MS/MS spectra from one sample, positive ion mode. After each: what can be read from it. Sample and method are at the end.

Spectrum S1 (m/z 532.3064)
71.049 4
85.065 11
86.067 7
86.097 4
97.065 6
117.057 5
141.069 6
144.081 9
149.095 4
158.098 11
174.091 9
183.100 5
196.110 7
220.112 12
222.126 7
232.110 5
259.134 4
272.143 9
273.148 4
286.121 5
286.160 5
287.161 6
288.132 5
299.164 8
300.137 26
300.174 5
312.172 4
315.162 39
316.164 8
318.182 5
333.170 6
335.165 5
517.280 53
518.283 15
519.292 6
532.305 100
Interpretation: Low-mass fragments fit 144.081 C10H10N+, 141.069 C11H9+, 86.097 C5H12N+, 85.065 C5H9O+. No confident formula. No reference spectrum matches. Retention 9.4 min.

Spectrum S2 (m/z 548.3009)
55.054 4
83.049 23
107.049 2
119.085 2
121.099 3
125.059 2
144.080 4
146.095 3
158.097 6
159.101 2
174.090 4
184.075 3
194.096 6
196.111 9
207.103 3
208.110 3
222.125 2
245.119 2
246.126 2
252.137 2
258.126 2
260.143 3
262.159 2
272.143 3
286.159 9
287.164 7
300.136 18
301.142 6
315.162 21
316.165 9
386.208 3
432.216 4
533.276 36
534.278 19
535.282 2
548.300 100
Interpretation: Low-mass fragments fit 158.097 C11H12N+, 144.080 C10H10N+, 119.085 C9H11+, 107.049 C7H7O+, 55.054 C4H7+. Ranked ion formulas (unconfirmed): C33H42NO6+ 0.17. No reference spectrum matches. Retention 9.5 min.

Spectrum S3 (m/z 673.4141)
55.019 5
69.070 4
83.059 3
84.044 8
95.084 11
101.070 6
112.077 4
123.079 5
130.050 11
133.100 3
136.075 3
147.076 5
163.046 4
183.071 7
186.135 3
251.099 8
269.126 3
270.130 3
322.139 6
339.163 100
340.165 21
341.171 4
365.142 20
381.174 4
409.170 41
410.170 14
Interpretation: Low-mass fragments fit 130.050 C5H8NO3+, 101.070 C4H9N2O+, 84.044 C4H6NO+, 55.019 C3H3O+. No confident formula. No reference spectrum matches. Retention 9.5 min.

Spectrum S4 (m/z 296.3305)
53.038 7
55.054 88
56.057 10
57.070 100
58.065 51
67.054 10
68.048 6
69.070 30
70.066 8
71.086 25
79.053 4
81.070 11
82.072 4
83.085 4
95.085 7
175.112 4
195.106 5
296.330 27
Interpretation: Best ion formula, uncertain: C20H42N+. Retention 9.8 min.
Peak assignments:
  296.330 = C20H42N+ (precursor)
  95.085 = C7H11+
  83.085 = C6H11+
  81.070 = C6H9+
  71.086 = C5H11+
  69.070 = C5H9+
  67.054 = C5H7+
  58.065 = C3H8N+
  57.070 = C4H9+
  55.054 = C4H7+
  53.038 = C4H5+
Structure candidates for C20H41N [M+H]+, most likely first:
  N,N-dimethyloctadec-9-en-1-amine, CCCCCCCCC=CCCCCCCCCN(C)C: 13%
  none of these: 87%

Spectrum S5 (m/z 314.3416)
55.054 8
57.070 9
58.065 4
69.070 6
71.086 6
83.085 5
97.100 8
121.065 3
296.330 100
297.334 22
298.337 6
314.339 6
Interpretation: Likely the lipid SPB 20:0;O (C20H43NO, [M+H]+). Retention 9.9 min.
Peak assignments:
  314.339 = C20H44NO+ (precursor)
  296.330 = C20H42N+ (loss of H2O)
  97.100 = C7H13+
  83.085 = C6H11+
  71.086 = C5H11+
  69.070 = C5H9+
  57.070 = C4H9+
  55.054 = C4H7+

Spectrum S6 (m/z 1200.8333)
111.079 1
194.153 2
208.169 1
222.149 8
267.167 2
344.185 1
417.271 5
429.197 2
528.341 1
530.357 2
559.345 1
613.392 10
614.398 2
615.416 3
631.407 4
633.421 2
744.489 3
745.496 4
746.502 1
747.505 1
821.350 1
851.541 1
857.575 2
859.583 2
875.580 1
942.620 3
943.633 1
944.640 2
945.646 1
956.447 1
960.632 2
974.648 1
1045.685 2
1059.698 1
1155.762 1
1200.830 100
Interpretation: Likely formula C62H109N11O12 ([M+H]+, ion C62H110N11O12+). Retention 10.0 min.
Peak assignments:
  1200.830 = C62H110N11O12+ (precursor)
  1045.685 = C54H93N8O12+
  974.648 = C51H88N7O11+
  222.149 = C13H20NO2+
  208.169 = C13H22NO+
  194.153 = C12H20NO+
Structure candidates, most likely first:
  Leucinostatin A, CCC(=O)CC(O)CC(C)CC(NC(=O)C1CC(C)CN1C(=O)C=CC(C)CC)C(=O)NC(C(=O)NC(C)(C)C(=O)NC(CC(C)C)C(=O)NC(CC(C)C)C(=O)NC(C)(C)C(=O)NC(C)(C)C(=O)NCCC(=O)NC(C)CN(C)C)C(O)C(C)C as [M+H-H2O]+: 15%
  CCC(=O)C=CCC(C)CC(NC(=O)C1CC(C)CN1C(=O)C=CC(C)CC)C(=O)NC(C(=O)NC(C)(C)C(=O)NC(CC(C)C)C(=O)NC(CC(C)C)C(=O)NC(C)(C)C(=O)NC(C)(C)C(=O)NCCC(=O)NC(C)CN(C)C)C(O)C(C)C as [M+H]+: 12%
  none of these: 73%

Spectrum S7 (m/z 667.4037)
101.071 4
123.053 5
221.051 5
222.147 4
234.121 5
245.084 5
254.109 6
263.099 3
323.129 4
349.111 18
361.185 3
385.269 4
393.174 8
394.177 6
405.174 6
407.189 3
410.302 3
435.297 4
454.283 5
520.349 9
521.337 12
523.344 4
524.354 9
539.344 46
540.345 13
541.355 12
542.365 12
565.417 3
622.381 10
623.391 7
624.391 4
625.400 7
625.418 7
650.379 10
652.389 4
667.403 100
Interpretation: Mass differences fit NH3 to 650.379, CH3NO to 622.381. Low-mass fragments fit 101.071 C4H9N2O+. No confident formula. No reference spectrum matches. Retention 10.1 min.

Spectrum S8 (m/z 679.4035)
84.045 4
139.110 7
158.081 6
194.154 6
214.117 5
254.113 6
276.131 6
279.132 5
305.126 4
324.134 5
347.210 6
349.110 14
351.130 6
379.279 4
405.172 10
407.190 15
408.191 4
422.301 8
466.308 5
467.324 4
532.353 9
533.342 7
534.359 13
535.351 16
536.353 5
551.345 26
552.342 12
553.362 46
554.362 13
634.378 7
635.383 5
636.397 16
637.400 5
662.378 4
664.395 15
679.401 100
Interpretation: Mass differences fit HNCO to 636.397. Low-mass fragments fit 84.045 C4H6NO+. No confident formula. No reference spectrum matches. Retention 10.1 min.

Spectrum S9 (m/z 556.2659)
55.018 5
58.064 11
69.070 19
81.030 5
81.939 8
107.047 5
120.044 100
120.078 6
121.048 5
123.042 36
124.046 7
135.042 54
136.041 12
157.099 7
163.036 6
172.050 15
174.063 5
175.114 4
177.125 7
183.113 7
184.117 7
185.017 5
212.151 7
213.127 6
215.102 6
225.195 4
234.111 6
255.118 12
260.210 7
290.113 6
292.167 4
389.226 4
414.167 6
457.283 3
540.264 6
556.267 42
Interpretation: Low-mass fragments fit 69.070 C5H9+, 58.064 C3H8N+, 55.018 C3H3O+. No confident formula. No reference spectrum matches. Retention 10.2 min.

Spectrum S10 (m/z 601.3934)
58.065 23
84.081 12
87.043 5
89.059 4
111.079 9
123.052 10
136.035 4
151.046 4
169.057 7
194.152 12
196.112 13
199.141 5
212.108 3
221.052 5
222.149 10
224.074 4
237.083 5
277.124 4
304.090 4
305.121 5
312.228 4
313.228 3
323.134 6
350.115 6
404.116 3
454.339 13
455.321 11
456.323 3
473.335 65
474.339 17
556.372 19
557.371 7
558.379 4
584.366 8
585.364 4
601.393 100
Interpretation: Mass differences fit NH3 to 584.366, CH3NO to 556.372. Low-mass fragments fit 89.059 C4H9O2+, 84.081 C5H10N+, 58.065 C3H8N+. Ranked ion formulas (unconfirmed): C33H53N4O6+ 0.21. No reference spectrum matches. Retention 10.2 min.

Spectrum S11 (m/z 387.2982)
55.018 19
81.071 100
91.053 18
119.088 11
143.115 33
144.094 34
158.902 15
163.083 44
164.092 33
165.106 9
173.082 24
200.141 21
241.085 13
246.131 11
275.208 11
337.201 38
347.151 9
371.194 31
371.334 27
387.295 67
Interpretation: Best ion formula, uncertain: C22H40N2NaO2+. Another ion of the same compound would help confirm this. Retention 10.2 min.

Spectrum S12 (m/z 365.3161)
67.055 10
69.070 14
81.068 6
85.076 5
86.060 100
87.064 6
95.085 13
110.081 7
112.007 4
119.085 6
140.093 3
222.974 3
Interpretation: Likely formula C22H40N2O2 ([M+H]+, ion C22H41N2O2+). Retention 10.3 min.
Peak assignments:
  119.085 = C9H11+
  95.085 = C7H11+
  86.060 = C4H8NO+
  85.076 = C4H9N2+
  69.070 = C5H9+
  67.055 = C5H7+
Structure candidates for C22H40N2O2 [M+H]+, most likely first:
  CCCCCC=CCC=CCCCCCCCC(=O)NCCCC(N)=O (in silico): 21%
  none of these: 79%

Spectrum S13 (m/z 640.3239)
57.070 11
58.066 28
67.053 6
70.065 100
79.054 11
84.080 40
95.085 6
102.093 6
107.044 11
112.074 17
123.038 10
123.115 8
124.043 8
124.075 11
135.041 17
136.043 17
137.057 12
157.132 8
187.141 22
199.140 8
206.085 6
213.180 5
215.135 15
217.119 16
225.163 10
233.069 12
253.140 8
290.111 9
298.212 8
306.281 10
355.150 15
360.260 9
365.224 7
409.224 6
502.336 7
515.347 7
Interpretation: Low-mass fragments fit 95.085 C7H11+, 84.080 C5H10N+, 79.054 C6H7+, 70.065 C4H8N+, 57.070 C4H9+. No confident formula. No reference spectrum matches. Retention 10.3 min.

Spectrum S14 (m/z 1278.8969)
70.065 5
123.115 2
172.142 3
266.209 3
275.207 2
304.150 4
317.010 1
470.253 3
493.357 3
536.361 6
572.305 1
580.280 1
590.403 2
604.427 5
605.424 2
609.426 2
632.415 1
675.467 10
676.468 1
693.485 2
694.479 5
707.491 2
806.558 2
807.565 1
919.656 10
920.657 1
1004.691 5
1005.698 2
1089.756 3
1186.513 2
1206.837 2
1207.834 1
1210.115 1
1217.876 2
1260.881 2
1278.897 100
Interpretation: Mass differences fit H2O to 1260.881. Low-mass fragments fit 70.065 C4H8N+. No confident formula. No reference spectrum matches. Retention 10.3 min.

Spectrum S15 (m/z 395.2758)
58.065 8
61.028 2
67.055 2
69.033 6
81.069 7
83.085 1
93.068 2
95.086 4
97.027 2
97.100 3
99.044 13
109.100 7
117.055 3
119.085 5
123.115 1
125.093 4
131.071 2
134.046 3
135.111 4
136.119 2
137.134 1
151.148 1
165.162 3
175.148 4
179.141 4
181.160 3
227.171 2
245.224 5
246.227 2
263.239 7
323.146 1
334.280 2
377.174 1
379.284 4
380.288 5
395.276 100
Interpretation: Low-mass fragments fit 151.148 C11H19+, 131.071 C6H11O3+, 119.085 C9H11+, 117.055 C5H9O3+, 99.044 C5H7O2+, 97.100 C7H13+, 95.086 C7H11+, 83.085 C6H11+, 67.055 C5H7+, 61.028 C2H5O2+, 58.065 C3H8N+. No confident formula. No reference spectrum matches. Retention 10.3 min.

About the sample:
Listed for the study as a whole: Tolypocladium inflatum, Tolypocladium geodes, Tolypocladium cylindrosporum, Tolypocladium tundrense
Instrument: 6545 Q-TOF LC/MS
Preparation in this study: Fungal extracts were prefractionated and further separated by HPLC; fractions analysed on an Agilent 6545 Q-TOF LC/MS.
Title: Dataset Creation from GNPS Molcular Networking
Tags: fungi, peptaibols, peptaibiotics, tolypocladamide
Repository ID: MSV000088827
